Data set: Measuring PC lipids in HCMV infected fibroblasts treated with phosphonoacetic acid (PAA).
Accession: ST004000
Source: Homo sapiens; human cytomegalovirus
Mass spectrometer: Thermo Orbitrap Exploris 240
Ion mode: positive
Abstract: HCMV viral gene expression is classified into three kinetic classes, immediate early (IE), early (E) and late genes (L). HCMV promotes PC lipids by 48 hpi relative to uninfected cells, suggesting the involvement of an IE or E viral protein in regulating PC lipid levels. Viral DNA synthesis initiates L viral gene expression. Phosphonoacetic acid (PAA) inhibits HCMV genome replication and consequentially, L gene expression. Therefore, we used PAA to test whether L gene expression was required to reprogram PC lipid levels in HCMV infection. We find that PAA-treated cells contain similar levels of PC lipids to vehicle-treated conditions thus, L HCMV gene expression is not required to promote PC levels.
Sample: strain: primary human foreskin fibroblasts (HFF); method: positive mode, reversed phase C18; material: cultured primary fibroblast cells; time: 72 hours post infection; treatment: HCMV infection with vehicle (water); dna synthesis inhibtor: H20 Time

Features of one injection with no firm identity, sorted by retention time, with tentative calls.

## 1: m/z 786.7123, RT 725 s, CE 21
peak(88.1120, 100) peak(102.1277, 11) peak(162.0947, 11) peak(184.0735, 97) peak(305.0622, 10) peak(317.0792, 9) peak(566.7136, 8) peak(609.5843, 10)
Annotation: No confident formula. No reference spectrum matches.

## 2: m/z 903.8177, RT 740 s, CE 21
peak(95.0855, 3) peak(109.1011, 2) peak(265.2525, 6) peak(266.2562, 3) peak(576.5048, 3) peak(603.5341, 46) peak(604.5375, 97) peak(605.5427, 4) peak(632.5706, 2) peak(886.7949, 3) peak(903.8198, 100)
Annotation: Ion formula C57H108NO6+; adduct and structure open. The selected precursor is its M+1 isotope peak.

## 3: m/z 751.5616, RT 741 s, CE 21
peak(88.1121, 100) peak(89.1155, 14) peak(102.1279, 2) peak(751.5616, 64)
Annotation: Tentative formulas, best first: C46H75N2O6+ (68% of fragment height). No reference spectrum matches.

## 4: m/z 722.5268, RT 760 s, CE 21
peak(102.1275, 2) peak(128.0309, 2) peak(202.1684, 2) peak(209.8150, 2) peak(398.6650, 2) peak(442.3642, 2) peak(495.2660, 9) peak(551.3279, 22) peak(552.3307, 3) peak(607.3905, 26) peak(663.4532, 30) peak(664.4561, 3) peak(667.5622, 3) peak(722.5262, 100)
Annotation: Losses from the precursor: C3H9N to 663.4532. No confident formula. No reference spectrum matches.

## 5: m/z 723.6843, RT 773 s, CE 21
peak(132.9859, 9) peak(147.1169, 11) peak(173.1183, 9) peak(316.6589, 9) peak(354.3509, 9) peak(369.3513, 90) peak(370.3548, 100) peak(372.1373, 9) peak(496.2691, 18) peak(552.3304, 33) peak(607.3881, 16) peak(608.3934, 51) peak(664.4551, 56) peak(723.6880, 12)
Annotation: Ion formula C49H88NO2+; adduct and structure open. The selected precursor is its M+1 isotope peak.

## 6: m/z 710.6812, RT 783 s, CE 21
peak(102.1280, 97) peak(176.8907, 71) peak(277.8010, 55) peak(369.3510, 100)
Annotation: Tentative composition C48H88NO2+. Likely class: Steroids and steroid derivatives.
Peak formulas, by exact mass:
- 369.3510: C27H45+

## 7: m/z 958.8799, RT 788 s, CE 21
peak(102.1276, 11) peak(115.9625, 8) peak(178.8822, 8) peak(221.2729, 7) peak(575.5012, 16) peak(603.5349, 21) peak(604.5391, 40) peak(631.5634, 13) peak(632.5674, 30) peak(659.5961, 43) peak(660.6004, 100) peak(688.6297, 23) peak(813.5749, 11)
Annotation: Ion formula C61H116NO6+; adduct and structure open.

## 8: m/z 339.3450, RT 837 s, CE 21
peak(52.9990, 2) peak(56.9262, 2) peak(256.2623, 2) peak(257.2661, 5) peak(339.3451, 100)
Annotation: Ion formula C22H44NO+; adduct and structure open. The selected precursor is its M+1 isotope peak.

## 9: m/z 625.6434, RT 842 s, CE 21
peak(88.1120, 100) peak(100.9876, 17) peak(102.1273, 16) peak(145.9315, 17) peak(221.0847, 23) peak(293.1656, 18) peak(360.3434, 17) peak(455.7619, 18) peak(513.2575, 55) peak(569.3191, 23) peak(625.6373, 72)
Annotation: No confident formula. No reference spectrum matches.

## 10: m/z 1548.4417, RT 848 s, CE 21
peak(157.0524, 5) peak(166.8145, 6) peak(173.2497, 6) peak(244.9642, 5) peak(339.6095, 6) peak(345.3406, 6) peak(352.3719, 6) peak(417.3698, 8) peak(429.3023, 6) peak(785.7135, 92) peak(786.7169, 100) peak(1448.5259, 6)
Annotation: Tentative composition C106H188NaO4+. This ion alone may not settle the call. Some main peaks are unassigned, so the spectrum may be mixed.

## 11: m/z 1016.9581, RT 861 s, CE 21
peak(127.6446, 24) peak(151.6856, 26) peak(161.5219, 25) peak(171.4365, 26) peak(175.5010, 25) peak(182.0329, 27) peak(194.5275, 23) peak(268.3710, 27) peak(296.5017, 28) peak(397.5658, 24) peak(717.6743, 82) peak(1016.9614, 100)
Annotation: Tentative composition C65H126NO6+. This scan alone may not settle the call. Some main peaks are unassigned, so the spectrum may be mixed.

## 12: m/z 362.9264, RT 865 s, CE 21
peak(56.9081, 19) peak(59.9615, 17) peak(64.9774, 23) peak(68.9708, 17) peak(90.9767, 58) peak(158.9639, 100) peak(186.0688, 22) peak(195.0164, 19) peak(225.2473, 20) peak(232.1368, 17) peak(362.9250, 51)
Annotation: Likely salt cluster ion: C5HO6F6Na4+.

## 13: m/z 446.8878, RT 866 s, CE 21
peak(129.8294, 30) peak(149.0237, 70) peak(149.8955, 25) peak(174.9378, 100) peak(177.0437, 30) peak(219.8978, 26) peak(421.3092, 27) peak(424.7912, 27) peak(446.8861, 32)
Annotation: Likely inorganic or metal-containing ion.

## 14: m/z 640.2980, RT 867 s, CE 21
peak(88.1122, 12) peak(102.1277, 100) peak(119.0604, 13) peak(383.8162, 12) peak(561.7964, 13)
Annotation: No confident formula. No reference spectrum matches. The spectrum may be mixed.

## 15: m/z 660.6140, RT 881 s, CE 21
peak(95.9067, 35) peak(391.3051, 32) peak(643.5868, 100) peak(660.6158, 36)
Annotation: Tentative composition C39H82NO6+.
Peak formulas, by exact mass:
- 391.3051: C21H43O6+
- 643.5868: C39H79O6+ (loss of NH3)
- 660.6158: precursor

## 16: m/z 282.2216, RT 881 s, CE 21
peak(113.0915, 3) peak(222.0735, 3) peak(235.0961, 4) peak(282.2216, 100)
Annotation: Tentative composition C20H28N+.

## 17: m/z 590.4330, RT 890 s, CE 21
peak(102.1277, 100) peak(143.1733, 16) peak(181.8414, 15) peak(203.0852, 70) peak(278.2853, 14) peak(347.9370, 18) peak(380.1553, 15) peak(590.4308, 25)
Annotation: Tentative formulas, best first: C35H61NO4P+ (48% of fragment height). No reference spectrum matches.

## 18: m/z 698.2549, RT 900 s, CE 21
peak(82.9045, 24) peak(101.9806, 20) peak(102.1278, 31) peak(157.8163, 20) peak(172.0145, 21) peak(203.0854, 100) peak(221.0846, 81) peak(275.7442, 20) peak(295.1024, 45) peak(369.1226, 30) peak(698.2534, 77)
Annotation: No confident formula. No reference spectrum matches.

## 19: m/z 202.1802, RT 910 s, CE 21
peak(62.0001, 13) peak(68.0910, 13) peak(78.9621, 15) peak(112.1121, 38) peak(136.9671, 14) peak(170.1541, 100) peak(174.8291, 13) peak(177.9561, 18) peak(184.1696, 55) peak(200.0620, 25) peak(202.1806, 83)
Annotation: Tentative composition C11H24NO2+. This spectrum alone may not be enough to confirm it.
Ranked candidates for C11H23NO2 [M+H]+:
- 11-aminoundecanoicacid, NCCCCCCCCCCC(=O)O, p=0.16
- other, p=0.84
Peak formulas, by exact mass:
- 112.1121: C7H14N+ (loss of C4H10O2)
- 170.1541: C10H20NO+ (loss of CH4O)
- 184.1696: C11H22NO+ (loss of H2O)
- 202.1806: precursor

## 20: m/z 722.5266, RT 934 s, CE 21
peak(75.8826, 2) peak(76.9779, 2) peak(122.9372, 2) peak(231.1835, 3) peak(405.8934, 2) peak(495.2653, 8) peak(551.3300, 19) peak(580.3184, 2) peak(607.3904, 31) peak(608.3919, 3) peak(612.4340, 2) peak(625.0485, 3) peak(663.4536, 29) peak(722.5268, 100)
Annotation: Losses from the precursor: C3H9N to 663.4536. Tentative formulas, best first: C45H73NO4P+ (62% of fragment height). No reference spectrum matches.

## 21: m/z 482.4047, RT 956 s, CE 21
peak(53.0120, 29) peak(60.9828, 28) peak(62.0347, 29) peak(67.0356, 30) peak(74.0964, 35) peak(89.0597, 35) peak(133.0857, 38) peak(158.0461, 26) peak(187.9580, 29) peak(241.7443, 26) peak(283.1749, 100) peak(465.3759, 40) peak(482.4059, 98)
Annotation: Tentative composition C25H56NO7+. This spectrum alone may not be enough to confirm it.

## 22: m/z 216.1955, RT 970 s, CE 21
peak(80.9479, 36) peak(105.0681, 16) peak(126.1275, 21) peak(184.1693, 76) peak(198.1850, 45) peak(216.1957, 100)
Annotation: C12H26NO2+; most likely C12H25NO2 as [M+H]+. No structure assigned.
Peak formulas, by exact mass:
- 126.1275: C8H16N+ (loss of C4H10O2)
- 184.1693: C11H22NO+ (loss of CH4O)
- 198.1850: C12H24NO+ (loss of H2O)
- 216.1957: precursor

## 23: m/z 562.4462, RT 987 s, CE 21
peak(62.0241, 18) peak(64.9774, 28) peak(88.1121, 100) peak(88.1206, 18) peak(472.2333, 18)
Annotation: Tentative formulas, best first: C34H60NO5+ (51% of fragment height). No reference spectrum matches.

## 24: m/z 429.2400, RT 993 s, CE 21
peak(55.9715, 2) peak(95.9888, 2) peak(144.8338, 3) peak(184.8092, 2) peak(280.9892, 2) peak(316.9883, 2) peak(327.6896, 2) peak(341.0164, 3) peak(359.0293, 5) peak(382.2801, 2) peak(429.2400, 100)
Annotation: Likely siloxane background ion. This scan alone may not settle the call.

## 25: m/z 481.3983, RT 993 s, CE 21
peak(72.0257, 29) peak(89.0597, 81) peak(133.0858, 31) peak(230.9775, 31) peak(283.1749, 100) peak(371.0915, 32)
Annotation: Tentative composition C28H53N2O4+. This ion alone may not settle the call. Some main peaks are unassigned, so the spectrum may be mixed.

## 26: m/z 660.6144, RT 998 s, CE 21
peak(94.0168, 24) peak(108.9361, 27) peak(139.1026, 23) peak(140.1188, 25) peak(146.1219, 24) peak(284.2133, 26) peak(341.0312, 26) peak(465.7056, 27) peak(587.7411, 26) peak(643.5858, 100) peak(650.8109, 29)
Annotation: Tentative formulas, best first: C39H82NO6+ (33% of fragment height). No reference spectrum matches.

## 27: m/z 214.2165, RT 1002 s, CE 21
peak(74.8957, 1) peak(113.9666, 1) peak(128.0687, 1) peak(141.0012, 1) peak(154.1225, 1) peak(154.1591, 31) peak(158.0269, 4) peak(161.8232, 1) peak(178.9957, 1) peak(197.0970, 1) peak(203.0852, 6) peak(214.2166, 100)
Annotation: Ion formula C13H28NO+; adduct and structure open. This scan alone may not settle the call.
Peak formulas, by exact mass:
- 154.1591: C10H20N+ (loss of C3H8O)
- 214.2166: precursor

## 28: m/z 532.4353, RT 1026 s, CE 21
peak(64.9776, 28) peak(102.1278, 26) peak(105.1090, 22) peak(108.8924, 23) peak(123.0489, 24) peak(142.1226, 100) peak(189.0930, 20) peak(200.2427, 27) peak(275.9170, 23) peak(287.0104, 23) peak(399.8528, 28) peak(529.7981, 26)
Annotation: No confident formula. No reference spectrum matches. The spectrum may be mixed.

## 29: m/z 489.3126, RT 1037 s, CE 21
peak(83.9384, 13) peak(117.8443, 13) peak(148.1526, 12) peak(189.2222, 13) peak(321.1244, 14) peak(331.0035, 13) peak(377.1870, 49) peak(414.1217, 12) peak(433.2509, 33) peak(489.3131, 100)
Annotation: Losses from the precursor: C4H8 to 433.2509. Tentative formulas, best first: C29H46O4P+ (43% of fragment height). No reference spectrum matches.
